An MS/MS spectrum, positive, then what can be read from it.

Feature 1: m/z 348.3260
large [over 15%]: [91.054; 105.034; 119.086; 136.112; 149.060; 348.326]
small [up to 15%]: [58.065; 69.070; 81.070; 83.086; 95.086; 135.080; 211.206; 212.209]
Ion formula probably C23H42NO+. (p = 0.78). It comes off at 6.0 min.
Peak formulas, by exact mass: 348.326: C23H42NO+ precursor; 211.206: C14H27O+; 136.112: C9H14N+; 135.080: C9H11O+; 119.086: C9H11+; 105.034: C7H5O+; 95.086: C7H11+; 91.054: C7H7+; 83.086: C6H11+; 81.070: C6H9+; 69.070: C5H9+; 58.065: C3H8N+

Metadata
Source given for the study: built environment
MS platform: Q Exactive
Preparation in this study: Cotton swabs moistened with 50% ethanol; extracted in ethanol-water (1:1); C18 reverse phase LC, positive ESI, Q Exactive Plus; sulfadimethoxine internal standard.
Extract: 50% ethanol
Method: C18 positive ESI Q Exactive Plus
Surface location: elevator_callButton
Material: plastic surface swab
Setting: research building
Dataset: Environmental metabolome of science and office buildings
